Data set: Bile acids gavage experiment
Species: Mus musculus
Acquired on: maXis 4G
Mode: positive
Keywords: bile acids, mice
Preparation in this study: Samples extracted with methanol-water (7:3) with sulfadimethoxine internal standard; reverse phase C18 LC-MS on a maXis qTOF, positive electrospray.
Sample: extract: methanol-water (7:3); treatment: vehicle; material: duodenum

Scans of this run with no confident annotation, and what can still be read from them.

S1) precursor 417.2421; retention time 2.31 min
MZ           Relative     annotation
86.0977      100
175.1188     72           C6H15N4O2+
84.0822      36
116.0709     35           C5H10NO2+
102.0562     34
417.2380     34
158.0916     27
156.1134     21           C7H14N3O+
129.1098     19
115.0862     18           C5H11N2O+
Result: Ion C17H33N6O6+, likely [M+H]+ of C17H32N6O6; structure open. This scan alone may not settle the call. Estimated probability 0.87.
Structure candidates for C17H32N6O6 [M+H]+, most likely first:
CC(C)CC(NC(=O)CCC(N)C(=O)O)C(=O)NC(CCCN=C(N)N)C(=O)O: 16%
glutamylleucylarginine, CC(C)CC(NC(=O)C(N)CCC(=O)O)C(=O)NC(CCCN=C(N)N)C(=O)O: 4%
other: 80%

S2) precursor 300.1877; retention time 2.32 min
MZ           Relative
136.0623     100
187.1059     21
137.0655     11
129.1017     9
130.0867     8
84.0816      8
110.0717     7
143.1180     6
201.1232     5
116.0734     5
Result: Small ions: 143.1180 C7H15N2O+, 84.0816 C5H10N+. No formula scored well. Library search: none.

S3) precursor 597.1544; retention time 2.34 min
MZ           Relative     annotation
136.0615     100
462.0996     17
268.1064     14
97.0294      13           C5H5O2+
330.0584     13
348.0694     10
137.0630     8
250.0917     7
181.0464     5
269.1055     3
Result: [M+H]+ of C20H25N10O10P; a weak lead is Nc1ncnc2c1ncn2C1OC(COP(=O)(O)OC2C(CO)OC(n3cnc4c(N)ncnc43)C2O)C(O)C1O or something close to it. Class: Purine nucleotides. Estimated probability 0.52.
Structure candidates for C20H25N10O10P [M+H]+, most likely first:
Nc1ncnc2c1ncn2C1OC(COP(=O)(O)OC2C(CO)OC(n3cnc4c(N)ncnc43)C2O)C(O)C1O: 32%
Nc1ncnc2c1ncn2C1OC(COP(=O)(O)OC2C(O)C(CO)OC2n2cnc3c(N)ncnc32)C(O)C1O: 10%
Nc1ncnc2c1ncn2C1OC(COP(=O)(O)OCC2OC(n3cnc4c(N)ncnc43)C(O)C2O)C(O)C1O: 4%
COC1OC(n2cnc3c(N)ncnc32)C(O)C1OP(=O)(O)OCC1OC(n2cnc3c(N)ncnc32)C(O)C1O: 4%
other: 50%

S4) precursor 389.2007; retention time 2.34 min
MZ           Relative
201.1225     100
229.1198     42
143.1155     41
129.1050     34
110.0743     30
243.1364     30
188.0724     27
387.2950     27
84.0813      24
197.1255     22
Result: Ion formula probably C16H29N4O7+. This scan alone may not settle the call.

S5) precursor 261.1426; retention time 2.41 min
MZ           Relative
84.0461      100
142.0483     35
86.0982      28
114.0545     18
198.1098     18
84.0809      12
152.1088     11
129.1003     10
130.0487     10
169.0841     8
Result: The ion is C11H21N2O5+. This scan alone may not settle the call. Some main peaks are unassigned, so the spectrum may be mixed.

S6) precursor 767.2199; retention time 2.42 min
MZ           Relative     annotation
384.1124     100
252.0713     54           C8H14NO8+
385.1147     16
253.0723     5
622.0204     3
Result: [2M+H]+ of C14H17N5O8; best candidate, uncertain: S-N6-succinyladenosine, O=C(O)CC(Nc1ncnc2c1ncn2C1OC(CO)C(O)C1O)C(=O)O. Another ion of the same compound would help confirm this. Estimated probability 0.68.

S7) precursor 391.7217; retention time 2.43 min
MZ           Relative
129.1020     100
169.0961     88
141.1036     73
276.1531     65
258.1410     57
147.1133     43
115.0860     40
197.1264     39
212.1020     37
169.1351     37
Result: Small ions: 115.0860 C5H11N2O+. No formula scored well. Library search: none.

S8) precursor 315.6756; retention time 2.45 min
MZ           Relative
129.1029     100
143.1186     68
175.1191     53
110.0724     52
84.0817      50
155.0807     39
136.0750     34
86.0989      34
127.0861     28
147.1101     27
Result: No formula scored well. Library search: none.

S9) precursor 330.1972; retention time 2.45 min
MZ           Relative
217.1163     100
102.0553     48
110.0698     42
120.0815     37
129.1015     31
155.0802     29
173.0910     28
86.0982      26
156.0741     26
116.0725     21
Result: Small ions: 120.0815 C8H10N+, 102.0553 C4H8NO2+. Often a marker: 120.0815 (phenylalanine immonium); isomers are possible. No formula scored well. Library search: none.

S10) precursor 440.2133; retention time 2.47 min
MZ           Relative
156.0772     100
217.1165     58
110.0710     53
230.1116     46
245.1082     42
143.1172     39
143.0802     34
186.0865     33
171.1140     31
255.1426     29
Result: Small ions: 110.0710 C5H8N3+. Often a marker: 110.0710 (histidine immonium); isomers are possible. No formula scored well. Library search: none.

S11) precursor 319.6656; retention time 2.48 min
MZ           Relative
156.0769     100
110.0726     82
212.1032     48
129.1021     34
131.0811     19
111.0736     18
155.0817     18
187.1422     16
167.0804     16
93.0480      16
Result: No formula scored well. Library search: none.

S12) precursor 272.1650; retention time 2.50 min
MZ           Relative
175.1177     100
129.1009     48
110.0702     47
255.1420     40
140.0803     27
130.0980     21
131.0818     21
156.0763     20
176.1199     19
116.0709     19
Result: Small ions: 116.0709 C5H10NO2+. No formula scored well. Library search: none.

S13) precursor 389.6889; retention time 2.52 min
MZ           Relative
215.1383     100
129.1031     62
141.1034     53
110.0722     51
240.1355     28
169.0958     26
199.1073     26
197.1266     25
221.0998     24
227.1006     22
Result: Small ions: 129.1031 C6H13N2O+. No formula scored well. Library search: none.

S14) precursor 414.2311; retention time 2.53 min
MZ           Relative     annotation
215.1390     100          C10H19N2O3+
129.1007     46
129.0651     45           C5H9N2O2+
110.0707     43           C5H8N3+
216.0988     23           C8H14N3O4+
199.1075     20           C9H15N2O3+
156.0744     20
167.0846     18
141.1053     17
116.0711     16           C5H10NO2+
Result: Ion formula probably C18H32N5O6+. This scan alone may not settle the call. Estimated probability 0.66.

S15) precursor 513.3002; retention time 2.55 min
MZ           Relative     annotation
186.1223     100
129.1023     89           C6H13N2O+
215.1373     41
281.1581     19
110.0717     16           C5H8N3+
183.1484     15
167.1137     12           C4H15N4O3+
130.1067     11
169.0968     10           C8H13N2O2+
187.1281     8
Result: Ion C23H41N6O7+, likely [M+H]+ of C23H40N6O7; structure open. Estimated probability 0.75.
Structure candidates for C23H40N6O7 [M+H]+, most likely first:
CC(=O)NC(C)C(=O)NCC(=O)NC(CCCCN)C(=O)N1CCCC1C(=O)NC(C(=O)O)C(C)C (in silico): 13%
other: 87%

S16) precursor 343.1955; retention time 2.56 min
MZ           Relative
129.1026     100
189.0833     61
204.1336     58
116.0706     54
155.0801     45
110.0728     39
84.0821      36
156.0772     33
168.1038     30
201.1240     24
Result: Small ions: 129.1026 C6H13N2O+, 116.0706 C5H10NO2+. No formula scored well. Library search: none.

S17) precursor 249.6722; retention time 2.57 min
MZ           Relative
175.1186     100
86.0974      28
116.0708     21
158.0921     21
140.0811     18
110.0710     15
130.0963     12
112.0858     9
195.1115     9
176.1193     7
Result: No formula scored well. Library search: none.

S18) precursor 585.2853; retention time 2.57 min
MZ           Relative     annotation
155.0817     100          C7H11N2O2+
252.1334     62           C12H18N3O3+
127.0865     39           C6H11N2O+
351.1990     20           C12H27N6O6+
323.2071     18
197.1290     13           C10H17N2O2+
169.1354     13
156.0838     10
224.1409     10
187.1077     10           C8H15N2O3+
Result: Ion C25H41N6O10+, likely [M+H]+ of C25H40N6O10; structure open. Estimated probability 0.71.
Structure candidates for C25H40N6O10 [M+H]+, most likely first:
CC(C)C(NC(=O)C1CCCN1C(=O)C1CCCN1C(=O)CN)C(=O)NC(CO)C(=O)NC(CCC(=O)O)C(=O)O (in silico): 18%
other: 82%

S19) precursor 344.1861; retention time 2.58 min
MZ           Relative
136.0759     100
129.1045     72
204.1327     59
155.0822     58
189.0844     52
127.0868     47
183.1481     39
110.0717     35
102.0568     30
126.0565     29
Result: Small ions: 136.0759 C8H10NO+, 127.0868 C6H11N2O+. Often a marker: 136.0759 (tyrosine immonium); isomers are possible. No formula scored well. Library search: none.

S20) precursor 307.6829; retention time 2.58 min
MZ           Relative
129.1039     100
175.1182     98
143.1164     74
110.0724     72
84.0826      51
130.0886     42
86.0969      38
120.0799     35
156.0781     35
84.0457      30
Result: Small ions: 86.0969 C5H12N+. Often a marker: 86.0969 (leucine or isoleucine immonium); isomers are possible. No formula scored well. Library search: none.

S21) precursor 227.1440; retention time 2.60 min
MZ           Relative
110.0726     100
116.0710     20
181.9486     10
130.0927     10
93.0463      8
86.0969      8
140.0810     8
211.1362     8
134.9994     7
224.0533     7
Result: No formula scored well. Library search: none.

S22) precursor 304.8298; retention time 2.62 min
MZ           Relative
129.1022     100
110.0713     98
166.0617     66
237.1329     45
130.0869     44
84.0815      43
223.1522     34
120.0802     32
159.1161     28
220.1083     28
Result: Small ions: 84.0815 C5H10N+. Often a marker: 84.0815 (lysine or pipecolate immonium); isomers are possible. No formula scored well. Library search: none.

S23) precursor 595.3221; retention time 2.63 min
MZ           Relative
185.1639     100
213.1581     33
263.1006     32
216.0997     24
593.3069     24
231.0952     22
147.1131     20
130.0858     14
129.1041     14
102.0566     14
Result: Small ions: 147.1131 C6H15N2O2+. No formula scored well. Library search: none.

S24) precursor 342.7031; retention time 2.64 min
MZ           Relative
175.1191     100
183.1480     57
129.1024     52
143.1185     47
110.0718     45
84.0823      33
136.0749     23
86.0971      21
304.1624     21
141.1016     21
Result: Small ions: 129.1024 C6H13N2O+, 86.0971 C5H12N+. Often a marker: 86.0971 (leucine or isoleucine immonium); isomers are possible. No formula scored well. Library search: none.

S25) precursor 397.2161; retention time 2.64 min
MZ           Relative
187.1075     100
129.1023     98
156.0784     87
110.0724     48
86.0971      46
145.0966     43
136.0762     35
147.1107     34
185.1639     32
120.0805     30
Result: Small ions: 145.0966 C6H13N2O2+, 136.0762 C8H10NO+, 129.1023 C6H13N2O+, 120.0805 C8H10N+, 86.0971 C5H12N+. Often a marker: 136.0762 (tyrosine immonium), 120.0805 (phenylalanine immonium), 86.0971 (leucine or isoleucine immonium); isomers are possible. No formula scored well. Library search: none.

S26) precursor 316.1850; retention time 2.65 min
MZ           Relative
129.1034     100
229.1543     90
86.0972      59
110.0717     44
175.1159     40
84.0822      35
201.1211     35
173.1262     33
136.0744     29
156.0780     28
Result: Ion formula probably C14H26N3O5+. This scan alone may not settle the call.

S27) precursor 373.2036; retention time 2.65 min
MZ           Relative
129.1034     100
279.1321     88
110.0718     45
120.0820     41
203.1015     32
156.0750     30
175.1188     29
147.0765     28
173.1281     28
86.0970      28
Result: Small ions: 147.0765 C5H11N2O3+, 86.0970 C5H12N+. Often a marker: 86.0970 (leucine or isoleucine immonium); isomers are possible. No formula scored well. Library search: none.

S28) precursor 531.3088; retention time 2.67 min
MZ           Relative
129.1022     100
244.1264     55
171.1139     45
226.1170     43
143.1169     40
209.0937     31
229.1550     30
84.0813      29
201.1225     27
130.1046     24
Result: Small ions: 129.1022 C6H13N2O+, 84.0813 C5H10N+. Often a marker: 84.0813 (lysine or pipecolate immonium); isomers are possible. No formula scored well. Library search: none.

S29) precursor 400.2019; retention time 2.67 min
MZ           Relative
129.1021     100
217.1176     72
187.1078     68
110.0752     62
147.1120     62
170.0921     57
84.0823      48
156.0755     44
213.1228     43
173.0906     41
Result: Small ions: 170.0921 C7H12N3O2+. No formula scored well. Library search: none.

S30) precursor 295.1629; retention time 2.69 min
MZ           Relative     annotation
120.0817     100          C8H10N+
110.0724     58
84.0820      45
129.1029     42           C6H13N2O+
136.0749     39           C8H10NO+
123.0451     24           C7H7O2+
103.0548     24           C8H7+
147.1146     16
170.0599     15
112.0889     14
Result: Ion C15H23N2O4+, likely [M+H]+ of C15H22N2O4; structure open. This scan alone may not settle the call. Estimated probability 0.76.

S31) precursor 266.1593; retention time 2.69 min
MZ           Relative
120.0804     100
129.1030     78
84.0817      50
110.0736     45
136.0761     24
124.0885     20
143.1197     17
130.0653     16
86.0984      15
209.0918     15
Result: Losses from the precursor: C6H12O6 to 86.0984. Small ions: 136.0761 C8H10NO+, 129.1030 C6H13N2O+. Often a marker: 136.0761 (tyrosine immonium); isomers are possible. No formula scored well. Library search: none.

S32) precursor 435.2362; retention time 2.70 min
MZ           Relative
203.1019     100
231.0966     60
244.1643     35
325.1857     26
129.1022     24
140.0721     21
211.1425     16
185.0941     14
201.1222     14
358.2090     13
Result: Likely magnesium adduct ion: MgC15H38N3O8Na+. Estimated probability 0.59.

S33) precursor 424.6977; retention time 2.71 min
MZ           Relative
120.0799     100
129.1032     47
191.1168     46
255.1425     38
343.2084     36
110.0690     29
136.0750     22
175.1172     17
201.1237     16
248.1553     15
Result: No formula scored well. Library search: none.

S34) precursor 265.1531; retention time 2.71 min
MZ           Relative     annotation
120.0804     100          C8H10N+
103.0540     57           C8H7+
84.0840      19
91.0549      11           C7H7+
110.0702     11
104.0589     9
121.0841     9
124.0891     7
129.1024     7            C6H13N2O+
111.0719     7
Result: Ion C14H21N2O3+, likely [M+H]+ of C14H20N2O3; structure open. Class: Carboxylic acids and derivatives. This scan alone may not settle the call. Estimated probability 0.85.
